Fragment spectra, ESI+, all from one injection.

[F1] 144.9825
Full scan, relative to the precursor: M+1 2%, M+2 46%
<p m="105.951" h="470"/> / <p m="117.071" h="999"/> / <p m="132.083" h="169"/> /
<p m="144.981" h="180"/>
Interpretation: Tentative composition C5H2N2NaS+. This scan alone may not settle the call. Much of the strong signal is not assigned to this ion. Eluted at 741 s. Collision energy 15.

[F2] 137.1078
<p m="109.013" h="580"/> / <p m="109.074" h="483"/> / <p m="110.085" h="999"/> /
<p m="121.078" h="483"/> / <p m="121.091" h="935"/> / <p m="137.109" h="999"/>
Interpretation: Tentative composition C8H13N2+. The spectrum may be mixed. Eluted at 745 s. Collision energy 15.

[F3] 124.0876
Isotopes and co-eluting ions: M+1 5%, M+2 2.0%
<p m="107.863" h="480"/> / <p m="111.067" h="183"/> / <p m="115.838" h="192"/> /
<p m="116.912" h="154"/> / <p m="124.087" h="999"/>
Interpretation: Tentative composition C6H10N3+. This scan alone may not settle the call. Eluted at 746 s. Collision energy 15.

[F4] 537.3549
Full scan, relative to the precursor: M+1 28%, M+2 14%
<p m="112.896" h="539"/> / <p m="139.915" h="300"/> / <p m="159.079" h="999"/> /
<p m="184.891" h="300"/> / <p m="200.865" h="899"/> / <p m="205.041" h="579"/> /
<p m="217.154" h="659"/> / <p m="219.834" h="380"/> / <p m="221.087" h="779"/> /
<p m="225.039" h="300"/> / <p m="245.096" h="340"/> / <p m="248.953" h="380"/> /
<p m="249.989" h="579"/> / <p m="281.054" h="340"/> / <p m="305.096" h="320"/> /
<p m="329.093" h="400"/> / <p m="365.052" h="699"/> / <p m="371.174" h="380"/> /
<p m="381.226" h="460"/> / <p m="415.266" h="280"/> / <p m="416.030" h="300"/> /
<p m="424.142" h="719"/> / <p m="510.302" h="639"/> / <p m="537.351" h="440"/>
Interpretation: Tentative composition C29H54KO6+. Another ion of the same compound would help confirm this. Much of the strong signal is not assigned to this ion. Eluted at 748 s. Collision energy 15.

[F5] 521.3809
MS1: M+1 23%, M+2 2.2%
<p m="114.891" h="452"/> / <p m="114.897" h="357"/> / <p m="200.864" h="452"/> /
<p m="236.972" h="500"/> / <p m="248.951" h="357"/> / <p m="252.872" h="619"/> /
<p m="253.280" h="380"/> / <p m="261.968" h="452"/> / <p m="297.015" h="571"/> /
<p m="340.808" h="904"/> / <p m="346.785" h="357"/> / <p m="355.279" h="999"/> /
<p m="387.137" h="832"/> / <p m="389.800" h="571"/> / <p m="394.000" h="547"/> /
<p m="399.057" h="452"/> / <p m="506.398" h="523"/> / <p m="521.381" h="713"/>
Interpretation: Tentative composition C29H54NaO6+. This scan alone may not settle the call. Much of the strong signal is not assigned to this ion. Eluted at 750 s. Collision energy 15.

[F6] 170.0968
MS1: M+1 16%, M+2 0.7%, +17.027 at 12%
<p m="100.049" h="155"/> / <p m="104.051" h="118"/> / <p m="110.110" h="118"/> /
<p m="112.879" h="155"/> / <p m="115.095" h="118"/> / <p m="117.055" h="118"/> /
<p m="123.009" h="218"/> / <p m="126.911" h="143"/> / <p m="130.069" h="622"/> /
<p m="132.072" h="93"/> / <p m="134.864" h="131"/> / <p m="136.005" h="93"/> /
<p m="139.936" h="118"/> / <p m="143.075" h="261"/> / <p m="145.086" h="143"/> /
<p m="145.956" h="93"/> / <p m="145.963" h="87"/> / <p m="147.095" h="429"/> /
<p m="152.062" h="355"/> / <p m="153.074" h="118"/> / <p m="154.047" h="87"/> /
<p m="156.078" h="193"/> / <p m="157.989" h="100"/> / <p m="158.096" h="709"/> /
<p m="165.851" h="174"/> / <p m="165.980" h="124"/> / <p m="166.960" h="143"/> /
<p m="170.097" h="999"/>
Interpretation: Tentative composition C12H12N+. Much of the strong signal is not assigned to this ion. Eluted at 755 s. Collision energy 15.

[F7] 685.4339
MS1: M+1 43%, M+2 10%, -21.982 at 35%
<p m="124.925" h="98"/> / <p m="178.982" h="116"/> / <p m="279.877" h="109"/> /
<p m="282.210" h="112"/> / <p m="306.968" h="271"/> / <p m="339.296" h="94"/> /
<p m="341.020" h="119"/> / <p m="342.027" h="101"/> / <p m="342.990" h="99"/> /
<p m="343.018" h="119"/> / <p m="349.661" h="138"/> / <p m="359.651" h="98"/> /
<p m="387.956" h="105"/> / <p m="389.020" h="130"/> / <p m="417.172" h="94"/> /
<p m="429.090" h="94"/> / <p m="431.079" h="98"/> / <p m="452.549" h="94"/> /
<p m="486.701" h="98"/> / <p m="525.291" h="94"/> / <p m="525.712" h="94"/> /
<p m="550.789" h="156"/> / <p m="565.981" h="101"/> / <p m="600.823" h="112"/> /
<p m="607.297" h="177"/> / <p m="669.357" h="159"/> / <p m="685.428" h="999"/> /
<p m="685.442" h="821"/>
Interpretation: The ion is C42H63NaO4P+. Another ion of the same compound would help confirm this. Eluted at 755 s. Collision energy 15.

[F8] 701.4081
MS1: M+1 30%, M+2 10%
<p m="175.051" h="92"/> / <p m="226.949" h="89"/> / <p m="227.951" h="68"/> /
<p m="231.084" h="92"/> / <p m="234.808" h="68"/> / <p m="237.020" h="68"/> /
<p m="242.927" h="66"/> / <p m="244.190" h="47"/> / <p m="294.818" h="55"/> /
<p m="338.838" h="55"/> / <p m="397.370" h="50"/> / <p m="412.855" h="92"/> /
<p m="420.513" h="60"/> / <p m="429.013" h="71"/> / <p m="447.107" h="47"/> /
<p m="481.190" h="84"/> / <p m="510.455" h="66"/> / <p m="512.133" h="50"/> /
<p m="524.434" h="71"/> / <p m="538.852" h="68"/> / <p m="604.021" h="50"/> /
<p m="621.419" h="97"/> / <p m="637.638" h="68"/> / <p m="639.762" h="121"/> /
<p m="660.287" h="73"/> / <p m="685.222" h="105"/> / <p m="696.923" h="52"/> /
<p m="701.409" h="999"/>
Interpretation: Tentative composition C42H63KO4P+. Another ion of the same compound would help confirm this. Eluted at 756 s. Collision energy 15.

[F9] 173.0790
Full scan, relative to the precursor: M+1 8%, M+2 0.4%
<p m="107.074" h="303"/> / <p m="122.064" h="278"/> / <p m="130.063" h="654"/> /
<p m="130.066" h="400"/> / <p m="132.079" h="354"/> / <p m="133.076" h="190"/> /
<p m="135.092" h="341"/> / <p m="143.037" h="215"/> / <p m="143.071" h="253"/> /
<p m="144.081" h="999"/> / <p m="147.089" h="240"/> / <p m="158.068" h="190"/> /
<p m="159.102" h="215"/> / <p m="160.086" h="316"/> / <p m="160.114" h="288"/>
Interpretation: No formula scored well. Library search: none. Eluted at 763 s. Collision energy 15.

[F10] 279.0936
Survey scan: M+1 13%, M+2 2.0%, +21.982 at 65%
<p m="106.063" h="104"/> / <p m="115.054" h="71"/> / <p m="129.072" h="57"/> /
<p m="134.098" h="224"/> / <p m="135.100" h="69"/> / <p m="146.074" h="28"/> /
<p m="146.083" h="34"/> / <p m="149.024" h="55"/> / <p m="152.061" h="39"/> /
<p m="154.077" h="55"/> / <p m="160.064" h="39"/> / <p m="171.035" h="34"/> /
<p m="173.051" h="54"/> / <p m="173.056" h="127"/> / <p m="194.122" h="69"/> /
<p m="200.794" h="28"/> / <p m="201.048" h="999"/> [C12H10OP+] / <p m="202.043" h="43"/> /
<p m="202.052" h="165"/> / <p m="204.092" h="42"/> / <p m="209.827" h="46"/> /
<p m="210.049" h="28"/> / <p m="221.117" h="78"/> / <p m="221.142" h="60"/> /
<p m="225.124" h="28"/> / <p m="240.153" h="42"/> / <p m="262.141" h="28"/> /
<p m="279.092" h="152"/> [C18H16OP+ (precursor)]
Interpretation: [M+H]+ of C18H15OP; best candidate, uncertain: Triphenylphosphine oxide, O=P(c1ccccc1)(c1ccccc1)c1ccccc1. Eluted at 770 s. Collision energy 15.
Chance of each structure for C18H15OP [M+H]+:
- Triphenylphosphine oxide, O=P(c1ccccc1)(c1ccccc1)c1ccccc1, p=0.61
- something else, p=0.39

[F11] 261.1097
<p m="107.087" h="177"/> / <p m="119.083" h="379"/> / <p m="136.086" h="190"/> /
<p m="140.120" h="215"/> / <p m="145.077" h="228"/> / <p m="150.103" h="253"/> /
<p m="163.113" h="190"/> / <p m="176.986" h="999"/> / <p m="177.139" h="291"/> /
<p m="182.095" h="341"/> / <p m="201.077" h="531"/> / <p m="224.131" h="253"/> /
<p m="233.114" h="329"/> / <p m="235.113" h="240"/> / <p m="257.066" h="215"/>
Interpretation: Precursor loses CO to 233.114. Fragments with one fitting formula: 163.113 C11H15O+, 107.087 C8H11+. No formula scored well. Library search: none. The spectrum may be mixed. Eluted at 773 s. Collision energy 15.

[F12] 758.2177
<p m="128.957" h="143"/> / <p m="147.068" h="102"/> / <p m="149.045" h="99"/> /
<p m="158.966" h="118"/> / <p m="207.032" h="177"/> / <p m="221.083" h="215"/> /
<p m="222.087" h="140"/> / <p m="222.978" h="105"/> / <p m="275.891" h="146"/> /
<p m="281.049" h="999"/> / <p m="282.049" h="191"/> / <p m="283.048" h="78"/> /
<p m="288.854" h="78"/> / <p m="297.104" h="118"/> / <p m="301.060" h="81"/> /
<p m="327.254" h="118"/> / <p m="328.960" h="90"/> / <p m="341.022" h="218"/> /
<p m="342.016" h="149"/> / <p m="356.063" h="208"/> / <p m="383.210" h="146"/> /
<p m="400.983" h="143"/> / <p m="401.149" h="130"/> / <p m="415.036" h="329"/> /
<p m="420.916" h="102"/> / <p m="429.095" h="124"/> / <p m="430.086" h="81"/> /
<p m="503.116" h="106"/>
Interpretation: Likely siloxane background ion. This scan alone may not settle the call. The spectrum may be mixed. Eluted at 777 s. Collision energy 15.

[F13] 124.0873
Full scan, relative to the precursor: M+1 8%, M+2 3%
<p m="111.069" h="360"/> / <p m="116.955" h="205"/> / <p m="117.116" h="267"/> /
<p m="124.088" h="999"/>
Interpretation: The ion is C6H10N3+. This scan alone may not settle the call. Eluted at 779 s. Collision energy 15.

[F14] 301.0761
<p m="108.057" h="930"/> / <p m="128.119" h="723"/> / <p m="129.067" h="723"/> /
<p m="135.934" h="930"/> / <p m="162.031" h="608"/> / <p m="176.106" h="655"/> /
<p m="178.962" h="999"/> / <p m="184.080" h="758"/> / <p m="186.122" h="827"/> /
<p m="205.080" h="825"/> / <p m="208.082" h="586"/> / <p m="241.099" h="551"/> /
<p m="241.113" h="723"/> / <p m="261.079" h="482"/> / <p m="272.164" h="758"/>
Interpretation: The ion is C18H15NaOP+. Another ion of the same compound would help confirm this. Much of the strong signal is not assigned to this ion. The spectrum may be mixed. Eluted at 784 s. Collision energy 15.

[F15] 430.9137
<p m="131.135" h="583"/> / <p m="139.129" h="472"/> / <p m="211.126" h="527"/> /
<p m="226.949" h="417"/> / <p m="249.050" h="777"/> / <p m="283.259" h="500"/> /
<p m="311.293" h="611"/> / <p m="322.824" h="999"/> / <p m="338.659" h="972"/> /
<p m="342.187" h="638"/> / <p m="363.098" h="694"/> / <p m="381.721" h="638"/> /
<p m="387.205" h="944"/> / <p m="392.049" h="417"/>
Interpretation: Reads as salt cluster ion (C6O6F9Na4+). This scan alone may not settle the call. The spectrum may be mixed. Eluted at 789 s. Collision energy 15.

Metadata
Mass spectrometer: Waters SYNAPT G2-S
